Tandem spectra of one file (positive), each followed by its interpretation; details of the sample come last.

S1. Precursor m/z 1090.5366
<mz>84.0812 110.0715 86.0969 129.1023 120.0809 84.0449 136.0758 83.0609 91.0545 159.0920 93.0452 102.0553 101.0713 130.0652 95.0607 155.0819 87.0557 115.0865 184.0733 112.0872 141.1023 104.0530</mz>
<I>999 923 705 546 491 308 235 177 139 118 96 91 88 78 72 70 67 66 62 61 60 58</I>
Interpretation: Small ions: 120.0809 C8H10N+, 110.0715 C5H8N3+, 86.0969 C5H12N+, 84.0812 C5H10N+, 84.0449 C4H6NO+. Possible markers: 120.0809 (phenylalanine immonium), 110.0715 (histidine immonium), 84.0812 (lysine or pipecolate immonium). RT = 348 s

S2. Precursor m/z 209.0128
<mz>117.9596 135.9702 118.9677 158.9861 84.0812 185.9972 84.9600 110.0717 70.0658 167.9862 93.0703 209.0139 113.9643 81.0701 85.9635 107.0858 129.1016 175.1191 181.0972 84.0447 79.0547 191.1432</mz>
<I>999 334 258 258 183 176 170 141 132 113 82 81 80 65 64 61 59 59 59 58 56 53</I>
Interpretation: Probably not a sample metabolite as such: iron adduct ion, FeC8H11NO2+. RT = 349 s

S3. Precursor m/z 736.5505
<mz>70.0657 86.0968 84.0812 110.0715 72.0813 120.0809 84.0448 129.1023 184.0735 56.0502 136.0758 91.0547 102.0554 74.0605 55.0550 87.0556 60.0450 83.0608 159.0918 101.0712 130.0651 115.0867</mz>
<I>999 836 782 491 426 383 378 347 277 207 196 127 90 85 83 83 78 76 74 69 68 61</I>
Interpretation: Small ions: 110.0715 C5H8N3+, 86.0968 C5H12N+, 84.0812 C5H10N+, 72.0813 C4H10N+, 70.0657 C4H8N+. Possible markers: 110.0715 (histidine immonium), 84.0812 (lysine or pipecolate immonium), 70.0657 (proline immonium). RT = 350 s

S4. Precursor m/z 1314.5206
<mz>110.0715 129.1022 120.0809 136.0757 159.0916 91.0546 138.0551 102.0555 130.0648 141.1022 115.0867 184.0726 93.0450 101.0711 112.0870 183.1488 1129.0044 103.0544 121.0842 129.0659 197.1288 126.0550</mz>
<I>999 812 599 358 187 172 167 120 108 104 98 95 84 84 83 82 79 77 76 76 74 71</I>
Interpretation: Small ions: 159.0916 C10H11N2+, 120.0809 C8H10N+, 110.0715 C5H8N3+, 102.0555 C4H8NO2+, 91.0546 C7H7+. Possible markers: 159.0916 (tryptophan immonium), 120.0809 (phenylalanine immonium), 110.0715 (histidine immonium). RT = 352 s

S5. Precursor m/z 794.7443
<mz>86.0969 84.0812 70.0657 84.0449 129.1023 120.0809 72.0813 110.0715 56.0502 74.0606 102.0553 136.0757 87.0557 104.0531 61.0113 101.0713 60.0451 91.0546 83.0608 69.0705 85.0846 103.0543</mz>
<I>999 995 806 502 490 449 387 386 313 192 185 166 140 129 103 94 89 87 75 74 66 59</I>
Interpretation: Small ions: 120.0809 C8H10N+, 86.0969 C5H12N+, 84.0812 C5H10N+, 84.0449 C4H6NO+, 70.0657 C4H8N+. Possible markers: 120.0809 (phenylalanine immonium), 86.0969 (leucine or isoleucine immonium), 84.0812 (lysine or pipecolate immonium). RT = 353 s

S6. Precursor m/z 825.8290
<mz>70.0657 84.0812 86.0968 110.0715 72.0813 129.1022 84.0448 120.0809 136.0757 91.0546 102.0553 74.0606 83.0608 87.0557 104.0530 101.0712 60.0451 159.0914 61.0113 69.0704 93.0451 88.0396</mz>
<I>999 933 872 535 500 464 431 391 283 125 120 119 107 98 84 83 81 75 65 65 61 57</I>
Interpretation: Small ions: 110.0715 C5H8N3+, 86.0968 C5H12N+, 84.0812 C5H10N+, 72.0813 C4H10N+, 70.0657 C4H8N+. Possible markers: 110.0715 (histidine immonium), 86.0968 (leucine or isoleucine immonium), 84.0812 (lysine or pipecolate immonium). RT = 354 s

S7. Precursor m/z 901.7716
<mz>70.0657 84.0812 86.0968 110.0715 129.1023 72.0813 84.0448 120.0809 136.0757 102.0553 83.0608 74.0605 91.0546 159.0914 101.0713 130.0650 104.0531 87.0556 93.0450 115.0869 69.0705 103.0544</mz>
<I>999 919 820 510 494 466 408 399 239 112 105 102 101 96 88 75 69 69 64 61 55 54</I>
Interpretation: Small ions: 110.0715 C5H8N3+, 86.0968 C5H12N+, 84.0812 C5H10N+, 72.0813 C4H10N+, 70.0657 C4H8N+. Possible markers: 110.0715 (histidine immonium), 86.0968 (leucine or isoleucine immonium), 84.0812 (lysine or pipecolate immonium). RT = 354 s

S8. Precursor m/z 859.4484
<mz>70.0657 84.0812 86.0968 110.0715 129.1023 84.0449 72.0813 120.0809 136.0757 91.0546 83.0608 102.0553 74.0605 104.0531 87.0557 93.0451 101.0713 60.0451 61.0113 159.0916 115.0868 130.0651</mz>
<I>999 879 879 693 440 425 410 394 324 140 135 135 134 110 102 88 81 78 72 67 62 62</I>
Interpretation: Small ions: 110.0715 C5H8N3+, 86.0968 C5H12N+, 84.0812 C5H10N+, 84.0449 C4H6NO+, 70.0657 C4H8N+. Possible markers: 110.0715 (histidine immonium), 86.0968 (leucine or isoleucine immonium), 84.0812 (lysine or pipecolate immonium). RT = 356 s

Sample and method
Sample origin: Golden Syrian hamster
Instrument: Q Exactive Plus
Study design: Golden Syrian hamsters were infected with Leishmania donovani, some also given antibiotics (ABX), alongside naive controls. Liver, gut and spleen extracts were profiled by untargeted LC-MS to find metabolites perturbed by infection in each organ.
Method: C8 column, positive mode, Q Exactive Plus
Treatment: no antibiotics
Health: infected with Leishmania donovani
Material: liver
Project: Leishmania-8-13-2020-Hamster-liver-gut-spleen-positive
